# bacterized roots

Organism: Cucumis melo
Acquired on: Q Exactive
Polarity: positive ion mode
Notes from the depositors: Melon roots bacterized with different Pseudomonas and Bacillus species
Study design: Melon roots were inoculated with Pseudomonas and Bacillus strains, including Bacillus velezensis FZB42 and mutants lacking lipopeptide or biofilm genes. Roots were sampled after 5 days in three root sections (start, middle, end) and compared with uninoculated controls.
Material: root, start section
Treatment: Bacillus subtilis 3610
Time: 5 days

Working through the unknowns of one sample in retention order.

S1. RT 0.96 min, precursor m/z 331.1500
{107.0602, 5} "C6H7N2+",{124.0051, 19},{125.0608, 2},{152.0566, 14} "C5H6N5O+",{153.0648, 20} "C5H7N5O+•",{163.0617, 10} "C7H7N4O+",{165.0648, 3},{165.0773, 4} "C7H9N4O+",{166.0726, 21} "C6H8N5O+",{169.0499, 12},{177.0775, 10} "C8H9N4O+",{179.0805, 10} "C7H9N5O+•",{180.0877, 17} "C7H10N5O+",{181.0923, 2},{194.1037, 100} "C8H12N5O+",{287.1606, 20} "C14H19N6O+ loss of CO2",{313.1412, 50} "C15H17N6O2+ loss of H2O",{331.1513, 30} "C15H19N6O3+ (precursor)"
Which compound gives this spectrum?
Best ion formula, uncertain: C15H19N6O3+. Confidence 0.69.
Chance of each structure for C15H18N6O3 [M+H]+: Nc1nc2c(c(=O)[nH]1)NC(CCNc1ccc(C(=O)O)cc1)CN2 (0.10); CN1c2c(nc(N)[nH]c2=O)NCC1CNc1ccc(C(=O)O)cc1 (0.09); CN1CC(CNc2ccc(C(=O)O)cc2)Nc2nc(N)[nH]c(=O)c21 (0.04); none of these (0.77)

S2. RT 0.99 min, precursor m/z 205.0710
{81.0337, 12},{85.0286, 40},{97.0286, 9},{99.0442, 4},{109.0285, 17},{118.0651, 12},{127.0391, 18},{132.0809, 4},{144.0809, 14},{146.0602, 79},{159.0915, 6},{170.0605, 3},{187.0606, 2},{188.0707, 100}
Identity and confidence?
Ion formula C8H13O6+; adduct and structure open. This scan alone may not settle the call. Some main peaks are unassigned, so the spectrum may be mixed.

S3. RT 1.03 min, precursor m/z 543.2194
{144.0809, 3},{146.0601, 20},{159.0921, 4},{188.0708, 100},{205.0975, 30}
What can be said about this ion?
Candidate ion formulas, none certain: C24H35N2O12+ (score 0.65, explains 100%). If C24H35N2O12+: assigned ions: 205.0975 C11H13N2O2+, 188.0708 C11H10NO2+, 146.0601 C9H8NO+.

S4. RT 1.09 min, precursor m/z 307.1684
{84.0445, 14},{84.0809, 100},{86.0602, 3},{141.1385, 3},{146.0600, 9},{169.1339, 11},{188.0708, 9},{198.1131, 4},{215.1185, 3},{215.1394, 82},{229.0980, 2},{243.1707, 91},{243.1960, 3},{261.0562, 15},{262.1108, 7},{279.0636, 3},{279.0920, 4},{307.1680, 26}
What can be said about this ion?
Candidate ion formulas, none certain: C13H27N2O4S+ (score 0.65, explains 72%). If right, neutral C13H26N2O4S, [M+H]+. If C13H27N2O4S+: fragments: 262.1108 C11H20NO4S+, 243.1707 C12H23N2O3+, 215.1394 C10H19N2O3+, 169.1339 C9H17N2O+, 146.0600 C9H8NO+, 84.0809 C5H10N+, 84.0445 C4H6NO+.

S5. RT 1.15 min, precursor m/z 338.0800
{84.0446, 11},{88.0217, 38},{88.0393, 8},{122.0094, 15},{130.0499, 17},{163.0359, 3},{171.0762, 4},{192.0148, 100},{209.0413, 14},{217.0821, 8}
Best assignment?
Low-mass fragments fit 130.0499 C5H8NO3+, 88.0393 C3H6NO2+, 84.0446 C4H6NO+.

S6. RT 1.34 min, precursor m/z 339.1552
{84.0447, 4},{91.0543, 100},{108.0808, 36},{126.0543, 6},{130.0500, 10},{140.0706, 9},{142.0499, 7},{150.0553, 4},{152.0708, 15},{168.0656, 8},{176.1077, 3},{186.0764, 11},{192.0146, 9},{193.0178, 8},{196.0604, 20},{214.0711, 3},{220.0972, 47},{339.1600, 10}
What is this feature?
Candidate ion formulas, none certain: C16H23N2O6+ (score 0.86, explains 91%). If right, neutral C16H22N2O6, [M+H]+. If C16H23N2O6+: fragments: 220.0972 C12H14NO3+, 196.0604 C9H10NO4+, 186.0764 C8H12NO4+, 168.0656 C8H10NO3+, 152.0708 C8H10NO2+, 142.0499 C6H8NO3+, 140.0706 C7H10NO2+, 130.0500 C5H8NO3+, 126.0543 C6H8NO2+, 108.0808 C7H10N+, 91.0543 C7H7+.

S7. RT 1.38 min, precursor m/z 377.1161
{76.0218, 10} "C2H6NS+",{107.0492, 24} "C7H7O+",{122.0599, 13} "C7H8NO+",{134.0598, 18} "C8H8NO+",{140.0702, 3},{150.0554, 25} "C8H8NO2+",{152.0708, 100} "C8H10NO2+",{176.0945, 5},{182.0636, 51} "C9H12NOS+",{184.0424, 4} "C8H10NO2S+",{226.0532, 19} "C10H12NO3S+",{226.0739, 3},{227.0847, 11} "C10H15N2O2S+",{237.0873, 3},{246.1120, 9} "C14H16NO3+",{271.0742, 18} "C11H15N2O4S+",{333.1273, 6} "C17H21N2O3S+ loss of CO2",{377.1169, 27} "C18H21N2O5S+ (precursor)"
What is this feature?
Best ion formula, uncertain: C18H21N2O5S+. Confidence 0.81.

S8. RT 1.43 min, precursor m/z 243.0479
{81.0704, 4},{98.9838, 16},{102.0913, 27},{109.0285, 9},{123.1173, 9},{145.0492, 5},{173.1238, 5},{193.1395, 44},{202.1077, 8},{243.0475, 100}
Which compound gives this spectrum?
Best ion formula, uncertain: C8H12NaO7+. Another ion of the same compound would help confirm this.

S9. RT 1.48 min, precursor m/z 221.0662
{87.0442, 100} "C4H7O2+",{91.0543, 2},{92.0575, 2},{98.9755, 4},{105.0547, 31} "C4H9O3+",{107.0493, 16} "C7H7O+",{175.1229, 16}
Identity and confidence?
Best ion formula, uncertain: C8H13O7+. Confidence 0.74.
Chance of each structure for C8H12O7 [M+H]+: 2-(3-carboxypropoxy)butanedioic acid, O=C(O)CCCOC(CC(=O)O)C(=O)O (0.07); O=C(O)C1OCOC2C(CO)OCOC12 (0.04); none of these (0.89)

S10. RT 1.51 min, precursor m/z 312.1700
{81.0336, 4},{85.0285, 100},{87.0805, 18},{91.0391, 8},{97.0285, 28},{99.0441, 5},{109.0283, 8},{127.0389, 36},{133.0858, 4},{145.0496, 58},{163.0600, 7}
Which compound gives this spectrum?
Candidate ion formulas, none certain: C14H28NNaO3P+ (score 0.10, explains 98%). Low-mass fragments fit 109.0283 C6H5O2+, 99.0441 C5H7O2+, 97.0285 C5H5O2+, 91.0391 C3H7O3+, 87.0805 C5H11O+, 85.0285 C4H5O2+.

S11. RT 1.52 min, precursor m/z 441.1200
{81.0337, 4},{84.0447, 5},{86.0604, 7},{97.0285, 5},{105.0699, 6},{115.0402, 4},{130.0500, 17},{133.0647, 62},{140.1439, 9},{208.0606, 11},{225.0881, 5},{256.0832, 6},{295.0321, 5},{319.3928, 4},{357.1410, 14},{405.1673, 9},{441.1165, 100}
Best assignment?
Low-mass fragments fit 140.1439 C9H18N+, 130.0500 C5H8NO3+, 105.0699 C8H9+, 97.0285 C5H5O2+, 86.0604 C4H8NO+, 84.0447 C4H6NO+, 81.0337 C5H5O+.

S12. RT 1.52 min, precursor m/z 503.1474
{88.0217, 7} "C3H6NS+",{99.0553, 6} "C4H7N2O+",{107.0492, 24} "C7H7O+",{114.0373, 3},{132.0477, 4} "C5H10NOS+",{142.0866, 7} "C7H12NO2+",{159.0588, 8} "C6H11N2OS+",{175.0535, 4},{184.0971, 9} "C9H14NO3+",{234.9906, 5},{243.1163, 4},{261.1268, 29} "C11H21N2O3S+",{292.9954, 10},{303.1373, 4} "C13H23N2O4S+",{343.1684, 8} "C16H27N2O4S+",{359.1050, 3},{387.1580, 5},{405.1691, 100} "C17H29N2O7S+ loss of H3PO4"
Best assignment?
Likely formula C17H31N2O11PS ([M+H]+, ion C17H32N2O11PS+). Class: Carboxylic acids and derivatives. This scan alone may not settle the call. Confidence 0.77.
Chance of each structure for C17H31N2O11PS [M+H]+: CC(O)(CC(=O)O)CC(=O)SCCNC(=O)CCNC(=O)C(O)C(C)(C)COP(=O)(O)O (in silico) (0.10); none of these (0.90)

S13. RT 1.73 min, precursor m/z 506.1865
{85.0286, 12} "C4H5O2+",{87.0442, 22} "C4H7O2+",{97.0285, 31} "C5H5O2+",{115.0391, 46} "C5H7O3+",{127.0393, 2},{133.0494, 30} "C5H9O4+",{145.0281, 10} "C9H5O2+",{145.0500, 3},{150.0763, 8} "C5H12NO4+",{167.0694, 4} "C9H11O3+",{177.0547, 100} "C10H9O3+",{195.0654, 65} "C10H11O4+"
Which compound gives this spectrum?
Likely COc1cc(C=CC(=O)O)ccc1OC1OC(CO)C(O)C(O)C1OC1OCC(O)(CO)C1O or a close isomer (C21H28O13, [M+NH4]+). Confidence 0.89.
Chance of each structure for C21H28O13 [M+NH4]+: COc1cc(C=CC(=O)O)ccc1OC1OC(CO)C(O)C(O)C1OC1OCC(O)(CO)C1O (0.24); none of these (0.76)

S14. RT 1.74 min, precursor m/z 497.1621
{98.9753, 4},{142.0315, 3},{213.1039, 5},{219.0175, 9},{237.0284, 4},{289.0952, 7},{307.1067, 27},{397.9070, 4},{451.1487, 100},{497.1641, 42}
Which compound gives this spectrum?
Ion formula C21H30NaO12+; adduct and structure open. Another ion of the same compound would help confirm this. Some main peaks are unassigned, so the spectrum may be mixed.

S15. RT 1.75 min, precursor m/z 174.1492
{79.0543, 3},{81.0701, 4} "C6H9+ loss of C3H11NO2",{91.0543, 14} "C7H7+ loss of C2H13NO2",{93.0701, 7} "C7H9+ loss of C2H11NO2",{95.0857, 4} "C7H11+ loss of C2H9NO2",{96.0444, 3},{97.0648, 2},{97.1012, 6} "C7H13+ loss of C2H7NO2",{121.1011, 8} "C9H13+ loss of 2 H2O + NH3",{139.1120, 5} "C9H15O+ loss of H2O + NH3",{156.1385, 100} "C9H18NO+ loss of H2O",{174.1490, 44} "C9H20NO2+ (precursor)"
Identity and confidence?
[M+H]+ of C9H19NO2; best candidate, uncertain: 9-aminononanoic acid, NCCCCCCCCC(=O)O. Confidence 0.65.
Chance of each structure for C9H19NO2 [M+H]+: 9-aminononanoic acid, NCCCCCCCCC(=O)O (0.65); none of these (0.35)
